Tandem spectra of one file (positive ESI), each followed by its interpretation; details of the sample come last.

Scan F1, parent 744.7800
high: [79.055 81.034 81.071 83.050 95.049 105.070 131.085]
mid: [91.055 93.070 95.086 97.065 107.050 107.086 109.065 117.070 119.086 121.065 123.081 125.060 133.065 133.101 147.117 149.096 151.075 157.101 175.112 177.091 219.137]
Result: By mass alone: 157.101 C12H13+, 149.096 C10H13O+, 147.117 C11H15+, 131.085 C10H11+, 125.060 C7H9O2+, 123.081 C8H11O+, 121.065 C8H9O+, 119.086 C9H11+, 117.070 C9H9+, 109.065 C7H9O+, 107.086 C8H11+, 107.050 C7H7O+, 105.070 C8H9+, 97.065 C6H9O+, 95.086 C7H11+, 95.049 C6H7O+, 93.070 C7H9+, 91.055 C7H7+, 83.050 C5H7O+, 81.071 C6H9+, 81.034 C5H5O+, 79.055 C6H7+. No formula scored well. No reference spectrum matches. RT 3.4 min.

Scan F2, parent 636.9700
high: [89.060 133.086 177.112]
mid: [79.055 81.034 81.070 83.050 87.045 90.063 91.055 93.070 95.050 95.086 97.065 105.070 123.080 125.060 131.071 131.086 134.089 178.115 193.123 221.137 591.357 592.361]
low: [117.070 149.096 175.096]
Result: By mass alone: 131.086 C10H11+, 131.071 C6H11O3+, 105.070 C8H9+, 97.065 C6H9O+, 95.086 C7H11+, 95.050 C6H7O+, 93.070 C7H9+, 91.055 C7H7+, 89.060 C4H9O2+, 87.045 C4H7O2+, 83.050 C5H7O+, 81.070 C6H9+, 81.034 C5H5O+, 79.055 C6H7+. No formula scored well. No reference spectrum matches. RT 3.6 min.

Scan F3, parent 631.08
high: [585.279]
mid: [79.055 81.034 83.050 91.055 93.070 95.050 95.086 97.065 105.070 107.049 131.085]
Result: By mass alone: 131.085 C10H11+, 107.049 C7H7O+, 105.070 C8H9+, 97.065 C6H9O+, 95.086 C7H11+, 95.050 C6H7O+, 93.070 C7H9+, 91.055 C7H7+, 83.050 C5H7O+, 81.034 C5H5O+, 79.055 C6H7+. No formula scored well. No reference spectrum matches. RT 3.4 min.

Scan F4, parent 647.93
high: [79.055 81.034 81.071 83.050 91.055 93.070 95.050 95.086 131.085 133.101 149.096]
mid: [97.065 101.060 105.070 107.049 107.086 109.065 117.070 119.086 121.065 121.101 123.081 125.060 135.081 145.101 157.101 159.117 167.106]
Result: By mass alone: 159.117 C12H15+, 157.101 C12H13+, 145.101 C11H13+, 131.085 C10H11+, 121.101 C9H13+, 121.065 C8H9O+, 119.086 C9H11+, 117.070 C9H9+, 109.065 C7H9O+, 107.086 C8H11+, 107.049 C7H7O+, 105.070 C8H9+, 101.060 C5H9O2+, 97.065 C6H9O+, 95.086 C7H11+, 95.050 C6H7O+, 93.070 C7H9+, 91.055 C7H7+, 83.050 C5H7O+, 81.071 C6H9+, 81.034 C5H5O+, 79.055 C6H7+. No formula scored well. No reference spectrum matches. RT 3.5 min.

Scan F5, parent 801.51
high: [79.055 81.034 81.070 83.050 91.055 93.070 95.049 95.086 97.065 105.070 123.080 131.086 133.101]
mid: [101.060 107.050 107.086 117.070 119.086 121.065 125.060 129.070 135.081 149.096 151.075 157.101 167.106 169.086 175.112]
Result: By mass alone: 157.101 C12H13+, 135.081 C9H11O+, 131.086 C10H11+, 129.070 C10H9+, 125.060 C7H9O2+, 121.065 C8H9O+, 119.086 C9H11+, 117.070 C9H9+, 107.086 C8H11+, 107.050 C7H7O+, 105.070 C8H9+, 101.060 C5H9O2+, 97.065 C6H9O+, 95.086 C7H11+, 95.049 C6H7O+, 93.070 C7H9+, 91.055 C7H7+, 83.050 C5H7O+, 81.070 C6H9+, 81.034 C5H5O+, 79.055 C6H7+. No formula scored well. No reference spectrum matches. RT 3.5 min.

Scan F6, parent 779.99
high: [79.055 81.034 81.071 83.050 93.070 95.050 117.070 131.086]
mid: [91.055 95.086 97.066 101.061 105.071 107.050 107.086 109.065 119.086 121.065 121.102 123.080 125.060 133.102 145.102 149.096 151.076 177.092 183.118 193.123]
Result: By mass alone: 149.096 C10H13O+, 145.102 C11H13+, 131.086 C10H11+, 125.060 C7H9O2+, 121.102 C9H13+, 121.065 C8H9O+, 119.086 C9H11+, 117.070 C9H9+, 109.065 C7H9O+, 107.086 C8H11+, 107.050 C7H7O+, 105.071 C8H9+, 101.061 C5H9O2+, 97.066 C6H9O+, 95.086 C7H11+, 95.050 C6H7O+, 93.070 C7H9+, 91.055 C7H7+, 83.050 C5H7O+, 81.071 C6H9+, 81.034 C5H5O+, 79.055 C6H7+. No formula scored well. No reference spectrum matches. RT 3.7 min.

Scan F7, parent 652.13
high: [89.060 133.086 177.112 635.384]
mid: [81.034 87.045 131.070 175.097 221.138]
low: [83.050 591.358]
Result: By mass alone: 89.060 C4H9O2+, 87.045 C4H7O2+, 81.034 C5H5O+. No formula scored well. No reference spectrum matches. RT 3.6 min.

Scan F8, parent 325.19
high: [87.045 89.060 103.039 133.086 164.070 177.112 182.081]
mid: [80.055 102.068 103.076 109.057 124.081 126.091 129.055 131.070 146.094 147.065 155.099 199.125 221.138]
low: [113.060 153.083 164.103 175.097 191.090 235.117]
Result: By mass alone: 103.076 C5H11O2+, 103.039 C4H7O3+, 89.060 C4H9O2+, 87.045 C4H7O2+. No formula scored well. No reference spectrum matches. RT 3.5 min.

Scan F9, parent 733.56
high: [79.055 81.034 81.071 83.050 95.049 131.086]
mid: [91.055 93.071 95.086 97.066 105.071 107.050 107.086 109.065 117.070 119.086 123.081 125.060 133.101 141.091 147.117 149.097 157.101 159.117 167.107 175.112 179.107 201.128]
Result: By mass alone: 159.117 C12H15+, 157.101 C12H13+, 149.097 C10H13O+, 147.117 C11H15+, 131.086 C10H11+, 125.060 C7H9O2+, 123.081 C8H11O+, 119.086 C9H11+, 117.070 C9H9+, 109.065 C7H9O+, 107.086 C8H11+, 107.050 C7H7O+, 105.071 C8H9+, 97.066 C6H9O+, 95.086 C7H11+, 95.049 C6H7O+, 93.071 C7H9+, 91.055 C7H7+, 83.050 C5H7O+, 81.071 C6H9+, 81.034 C5H5O+, 79.055 C6H7+. No formula scored well. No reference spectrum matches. RT 3.4 min.

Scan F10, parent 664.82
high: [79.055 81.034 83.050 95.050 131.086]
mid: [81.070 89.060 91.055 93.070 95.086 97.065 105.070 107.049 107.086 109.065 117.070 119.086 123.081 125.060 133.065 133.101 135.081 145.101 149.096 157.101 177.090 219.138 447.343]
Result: By mass alone: 157.101 C12H13+, 145.101 C11H13+, 135.081 C9H11O+, 131.086 C10H11+, 123.081 C8H11O+, 119.086 C9H11+, 117.070 C9H9+, 109.065 C7H9O+, 107.086 C8H11+, 107.049 C7H7O+, 105.070 C8H9+, 97.065 C6H9O+, 95.086 C7H11+, 95.050 C6H7O+, 93.070 C7H9+, 91.055 C7H7+, 89.060 C4H9O2+, 83.050 C5H7O+, 81.070 C6H9+, 81.034 C5H5O+, 79.055 C6H7+. No formula scored well. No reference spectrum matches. RT 3.5 min.

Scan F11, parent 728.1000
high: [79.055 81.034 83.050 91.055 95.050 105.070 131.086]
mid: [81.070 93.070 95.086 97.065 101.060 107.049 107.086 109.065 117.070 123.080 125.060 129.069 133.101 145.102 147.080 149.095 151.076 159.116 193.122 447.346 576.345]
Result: By mass alone: 159.116 C12H15+, 145.102 C11H13+, 131.086 C10H11+, 129.069 C10H9+, 125.060 C7H9O2+, 117.070 C9H9+, 109.065 C7H9O+, 107.086 C8H11+, 107.049 C7H7O+, 105.070 C8H9+, 101.060 C5H9O2+, 97.065 C6H9O+, 95.086 C7H11+, 95.050 C6H7O+, 93.070 C7H9+, 91.055 C7H7+, 83.050 C5H7O+, 81.070 C6H9+, 81.034 C5H5O+, 79.055 C6H7+. No formula scored well. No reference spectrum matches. RT 3.4 min.

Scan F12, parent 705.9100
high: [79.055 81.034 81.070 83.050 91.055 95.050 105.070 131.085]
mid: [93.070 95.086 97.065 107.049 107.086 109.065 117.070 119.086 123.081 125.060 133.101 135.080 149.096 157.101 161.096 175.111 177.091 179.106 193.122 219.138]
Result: By mass alone: 157.101 C12H13+, 149.096 C10H13O+, 131.085 C10H11+, 123.081 C8H11O+, 119.086 C9H11+, 117.070 C9H9+, 109.065 C7H9O+, 107.086 C8H11+, 107.049 C7H7O+, 105.070 C8H9+, 97.065 C6H9O+, 95.086 C7H11+, 95.050 C6H7O+, 93.070 C7H9+, 91.055 C7H7+, 83.050 C5H7O+, 81.070 C6H9+, 81.034 C5H5O+, 79.055 C6H7+. No formula scored well. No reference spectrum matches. RT 3.5 min.

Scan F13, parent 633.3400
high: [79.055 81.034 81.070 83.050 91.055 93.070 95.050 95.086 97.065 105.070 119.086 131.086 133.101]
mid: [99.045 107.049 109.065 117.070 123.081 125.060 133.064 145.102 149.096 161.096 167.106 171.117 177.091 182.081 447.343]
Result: By mass alone: 171.117 C13H15+, 145.102 C11H13+, 131.086 C10H11+, 123.081 C8H11O+, 119.086 C9H11+, 117.070 C9H9+, 109.065 C7H9O+, 107.049 C7H7O+, 105.070 C8H9+, 99.045 C5H7O2+, 97.065 C6H9O+, 95.086 C7H11+, 95.050 C6H7O+, 93.070 C7H9+, 91.055 C7H7+, 83.050 C5H7O+, 81.070 C6H9+, 81.034 C5H5O+, 79.055 C6H7+. No formula scored well. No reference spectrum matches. RT 3.6 min.

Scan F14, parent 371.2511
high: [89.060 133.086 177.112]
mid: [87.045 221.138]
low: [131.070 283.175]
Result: By mass alone: 89.060 C4H9O2+, 87.045 C4H7O2+. No formula scored well. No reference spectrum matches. RT 3.5 min.

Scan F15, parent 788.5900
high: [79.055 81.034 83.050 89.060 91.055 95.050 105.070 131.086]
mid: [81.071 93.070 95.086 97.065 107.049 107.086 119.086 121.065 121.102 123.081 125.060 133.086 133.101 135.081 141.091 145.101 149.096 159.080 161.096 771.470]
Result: By mass alone: 145.101 C11H13+, 131.086 C10H11+, 125.060 C7H9O2+, 123.081 C8H11O+, 121.102 C9H13+, 121.065 C8H9O+, 119.086 C9H11+, 107.086 C8H11+, 107.049 C7H7O+, 105.070 C8H9+, 97.065 C6H9O+, 95.086 C7H11+, 95.050 C6H7O+, 93.070 C7H9+, 91.055 C7H7+, 89.060 C4H9O2+, 83.050 C5H7O+, 81.071 C6H9+, 81.034 C5H5O+, 79.055 C6H7+. No formula scored well. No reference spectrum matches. RT 3.7 min.

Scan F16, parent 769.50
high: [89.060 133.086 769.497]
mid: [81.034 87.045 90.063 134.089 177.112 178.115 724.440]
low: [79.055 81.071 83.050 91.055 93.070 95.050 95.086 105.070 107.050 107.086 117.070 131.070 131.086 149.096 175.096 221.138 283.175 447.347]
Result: Ion formula probably C34H74NO17+. The selected precursor is its M+1 isotope peak. Estimated probability 0.53. RT 3.6 min.

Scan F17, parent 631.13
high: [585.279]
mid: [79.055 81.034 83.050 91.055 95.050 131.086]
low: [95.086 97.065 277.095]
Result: By mass alone: 131.086 C10H11+, 95.050 C6H7O+, 91.055 C7H7+, 83.050 C5H7O+, 81.034 C5H5O+, 79.055 C6H7+. No formula scored well. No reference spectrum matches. RT 3.3 min.

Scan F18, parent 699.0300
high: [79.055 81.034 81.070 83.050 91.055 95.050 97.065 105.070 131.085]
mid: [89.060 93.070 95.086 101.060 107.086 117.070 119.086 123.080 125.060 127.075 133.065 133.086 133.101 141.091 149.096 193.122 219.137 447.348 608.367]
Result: By mass alone: 131.085 C10H11+, 119.086 C9H11+, 117.070 C9H9+, 107.086 C8H11+, 105.070 C8H9+, 101.060 C5H9O2+, 97.065 C6H9O+, 95.086 C7H11+, 95.050 C6H7O+, 93.070 C7H9+, 91.055 C7H7+, 89.060 C4H9O2+, 83.050 C5H7O+, 81.070 C6H9+, 81.034 C5H5O+, 79.055 C6H7+. No formula scored well. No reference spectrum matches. RT 3.5 min.

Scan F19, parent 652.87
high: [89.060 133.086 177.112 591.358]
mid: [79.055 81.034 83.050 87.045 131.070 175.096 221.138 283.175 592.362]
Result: By mass alone: 131.070 C6H11O3+, 89.060 C4H9O2+, 87.045 C4H7O2+, 83.050 C5H7O+, 81.034 C5H5O+, 79.055 C6H7+. No formula scored well. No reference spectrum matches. RT 3.4 min.

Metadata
Source: Homo sapiens
Mass spectrometer: Q Exactive
Study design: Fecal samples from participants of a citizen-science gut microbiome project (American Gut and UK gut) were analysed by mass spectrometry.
Material: feces
Method: Q Exactive
Data set: AMG SeedGrant
Tags: fecal, American gut, uk gut
